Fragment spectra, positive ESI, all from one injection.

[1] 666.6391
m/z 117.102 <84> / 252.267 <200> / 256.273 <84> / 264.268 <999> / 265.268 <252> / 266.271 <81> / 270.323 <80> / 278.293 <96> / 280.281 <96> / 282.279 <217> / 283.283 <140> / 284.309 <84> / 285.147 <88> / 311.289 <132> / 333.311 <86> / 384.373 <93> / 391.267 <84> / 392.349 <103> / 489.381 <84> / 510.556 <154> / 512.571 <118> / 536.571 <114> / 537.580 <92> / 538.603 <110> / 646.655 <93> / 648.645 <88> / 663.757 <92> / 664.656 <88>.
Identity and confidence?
Tentatively the lipid Cer 42:1;O3 (C42H83NO4, [M+H]+). (p = 0.58). RT = 12.5 min.
Assigned peaks: 252.267: C17H34N+; 264.268: C18H34N+; 282.279: C18H36NO+; 510.556: C34H72NO+; 536.571: C36H74NO+

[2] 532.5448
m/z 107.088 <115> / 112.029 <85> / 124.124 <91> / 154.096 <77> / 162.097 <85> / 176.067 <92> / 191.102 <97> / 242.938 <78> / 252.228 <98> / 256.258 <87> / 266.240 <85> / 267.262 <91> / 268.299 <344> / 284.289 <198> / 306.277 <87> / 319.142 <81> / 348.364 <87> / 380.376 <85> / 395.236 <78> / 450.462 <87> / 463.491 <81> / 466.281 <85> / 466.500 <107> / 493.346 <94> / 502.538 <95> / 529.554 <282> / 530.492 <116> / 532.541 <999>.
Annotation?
Losses from the precursor: CH2O to 502.538. Small ions: 154.096 C7H12N3O+. Formula: undetermined. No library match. RT = 12.6 min

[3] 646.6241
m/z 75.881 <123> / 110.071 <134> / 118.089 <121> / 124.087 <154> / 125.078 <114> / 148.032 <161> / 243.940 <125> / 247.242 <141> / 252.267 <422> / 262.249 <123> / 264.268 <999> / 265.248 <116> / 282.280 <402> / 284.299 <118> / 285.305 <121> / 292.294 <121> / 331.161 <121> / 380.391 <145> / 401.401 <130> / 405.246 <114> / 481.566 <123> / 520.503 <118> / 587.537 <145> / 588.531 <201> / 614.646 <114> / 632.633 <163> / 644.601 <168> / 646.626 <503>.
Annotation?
Formula: undetermined. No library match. RT = 12.6 min

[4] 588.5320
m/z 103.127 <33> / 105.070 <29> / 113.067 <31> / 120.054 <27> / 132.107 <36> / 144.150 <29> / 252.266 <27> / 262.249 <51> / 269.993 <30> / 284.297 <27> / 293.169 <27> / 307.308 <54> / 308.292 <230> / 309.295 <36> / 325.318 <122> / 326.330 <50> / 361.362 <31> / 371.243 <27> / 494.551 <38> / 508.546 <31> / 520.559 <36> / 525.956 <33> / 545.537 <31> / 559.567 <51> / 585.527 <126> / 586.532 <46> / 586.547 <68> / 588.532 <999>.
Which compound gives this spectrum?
Tentative composition C38H70NO3+. RT = 12.6 min

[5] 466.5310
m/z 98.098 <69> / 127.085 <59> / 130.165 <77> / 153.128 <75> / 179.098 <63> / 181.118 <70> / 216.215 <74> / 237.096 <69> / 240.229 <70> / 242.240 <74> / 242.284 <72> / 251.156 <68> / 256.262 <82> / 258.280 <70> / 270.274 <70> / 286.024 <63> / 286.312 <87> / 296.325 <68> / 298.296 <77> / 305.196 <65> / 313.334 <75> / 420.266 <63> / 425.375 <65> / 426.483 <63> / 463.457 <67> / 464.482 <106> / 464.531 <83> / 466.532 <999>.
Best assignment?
Tentative composition C32H68N+. RT = 12.8 min

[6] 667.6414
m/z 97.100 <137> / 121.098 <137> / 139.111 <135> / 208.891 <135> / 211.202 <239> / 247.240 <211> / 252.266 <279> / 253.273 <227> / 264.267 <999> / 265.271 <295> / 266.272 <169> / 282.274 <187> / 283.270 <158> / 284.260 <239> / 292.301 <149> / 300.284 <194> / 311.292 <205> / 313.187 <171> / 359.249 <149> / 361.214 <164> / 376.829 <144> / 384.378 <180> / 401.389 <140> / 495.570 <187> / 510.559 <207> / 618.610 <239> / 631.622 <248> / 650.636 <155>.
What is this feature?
Losses from the precursor: 2 H2O to 631.622. Small ions: 97.100 C7H13+. Ranked ion formulas (unconfirmed): C45H83N2O+ 0.36. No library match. RT = 12.8 min

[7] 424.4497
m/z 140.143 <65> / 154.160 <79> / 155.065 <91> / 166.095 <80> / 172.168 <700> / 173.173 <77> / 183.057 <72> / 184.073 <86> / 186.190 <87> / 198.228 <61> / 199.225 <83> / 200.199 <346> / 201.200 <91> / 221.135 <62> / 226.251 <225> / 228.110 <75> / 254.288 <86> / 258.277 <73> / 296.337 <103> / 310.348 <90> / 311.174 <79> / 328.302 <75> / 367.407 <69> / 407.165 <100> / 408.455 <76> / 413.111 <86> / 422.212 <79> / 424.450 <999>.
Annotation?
Tentative composition C28H58NO+. RT = 12.8 min

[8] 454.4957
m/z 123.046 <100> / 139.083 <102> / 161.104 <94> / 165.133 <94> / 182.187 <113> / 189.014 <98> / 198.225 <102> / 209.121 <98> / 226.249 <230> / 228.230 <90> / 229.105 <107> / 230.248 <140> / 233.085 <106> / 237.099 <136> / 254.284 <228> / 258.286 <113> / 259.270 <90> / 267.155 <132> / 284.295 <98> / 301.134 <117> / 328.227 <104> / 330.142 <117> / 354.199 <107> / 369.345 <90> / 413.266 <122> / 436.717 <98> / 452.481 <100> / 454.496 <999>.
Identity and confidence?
Tentative composition C30H64NO+. A better scan would help confirm this. RT = 12.8 min

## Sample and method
Species: Homo sapiens
MS platform: maXis
Run details: dose: pH 8; clinical group: cystic fibrosis; material: cystic fibrosis sputum; treatment: culture in medium at set pH
Title: WinCF pH Experiment Dec 2015
Keywords: Cystic Fibrosis
